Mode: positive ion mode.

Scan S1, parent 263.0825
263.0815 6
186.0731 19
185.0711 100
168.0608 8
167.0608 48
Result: Ranked ion formulas (unconfirmed): C13H15N2O2S+ (64% of fragment height). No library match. RT 326 s.

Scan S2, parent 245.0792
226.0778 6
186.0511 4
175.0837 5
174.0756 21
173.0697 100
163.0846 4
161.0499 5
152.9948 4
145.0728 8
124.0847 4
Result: Ranked ion formulas (unconfirmed): C9H14ClN4O2+ (40% of fragment height). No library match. RT 293 s.

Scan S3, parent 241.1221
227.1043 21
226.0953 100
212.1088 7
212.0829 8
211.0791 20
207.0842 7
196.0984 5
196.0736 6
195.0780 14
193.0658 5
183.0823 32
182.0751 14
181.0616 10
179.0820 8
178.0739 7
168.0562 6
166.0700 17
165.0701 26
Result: Tentative composition C16H17O2+. Some main peaks are unassigned, so the spectrum may be mixed. RT 298 s.

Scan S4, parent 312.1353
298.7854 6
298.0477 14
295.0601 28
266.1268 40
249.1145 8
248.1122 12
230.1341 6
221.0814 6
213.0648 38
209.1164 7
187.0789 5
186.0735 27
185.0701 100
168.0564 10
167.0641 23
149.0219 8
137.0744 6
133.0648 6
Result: Tentative composition C17H18N3O3+. RT 309 s.
Annotated peaks: 133.0648 C9H9O+; 185.0701 C11H9N2O+; 213.0648 C12H9N2O2+ (C5H9NO lost); 266.1268 C16H16N3O+ (CH2O2 lost)

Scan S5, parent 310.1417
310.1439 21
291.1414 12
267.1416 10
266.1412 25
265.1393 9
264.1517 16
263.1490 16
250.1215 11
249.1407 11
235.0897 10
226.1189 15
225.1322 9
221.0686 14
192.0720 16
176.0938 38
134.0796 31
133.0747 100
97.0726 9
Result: Composition C17H21NNaO3+; not identified further. Another ion of the same compound would help confirm this. RT 294 s.

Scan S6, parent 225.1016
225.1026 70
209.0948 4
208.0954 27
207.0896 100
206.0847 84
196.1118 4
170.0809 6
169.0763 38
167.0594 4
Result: Tentative composition C14H13N2O+. The call may need more than this one scan. RT 303 s.
Annotated peaks: 167.0594 C11H7N2+ (C3H6O lost); 169.0763 C11H9N2+ (C3H4O lost); 207.0896 C14H11N2+ (H2O lost); 225.1026 C14H13N2O+ precursor

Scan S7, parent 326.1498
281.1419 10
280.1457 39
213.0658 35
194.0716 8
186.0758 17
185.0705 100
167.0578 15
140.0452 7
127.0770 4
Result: [M+H]+ of C18H19N3O3; a weak lead is CC(C)CC(NC(=O)c1cc2c(cn1)[nH]c1ccccc12)C(=O)O or something close to it. RT 329 s.
Annotated peaks: 140.0452 C5H6N3O2+; 185.0705 C11H9N2O+; 194.0716 C12H8N3+; 213.0658 C12H9N2O2+; 280.1457 C17H18N3O+ (CH2O2 lost)
Chance of each structure for C18H19N3O3 [M+H]+: CC(C)CC(NC(=O)c1cc2c(cn1)[nH]c1ccccc12)C(=O)O: 0.41; CCC(C)C(NC(=O)c1cc2c(cn1)[nH]c1ccccc12)C(=O)O: 0.07; not listed: 0.52

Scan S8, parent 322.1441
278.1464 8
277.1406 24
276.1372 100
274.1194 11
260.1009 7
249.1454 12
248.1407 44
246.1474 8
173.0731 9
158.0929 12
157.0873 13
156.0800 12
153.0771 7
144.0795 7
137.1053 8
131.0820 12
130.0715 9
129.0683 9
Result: Neutral losses: CH2O2 to 276.1372. Formula: undetermined. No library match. RT 295 s.

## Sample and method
Species: Actinomycetes
Study: T ISH SEVEN STRAIN MODELLING
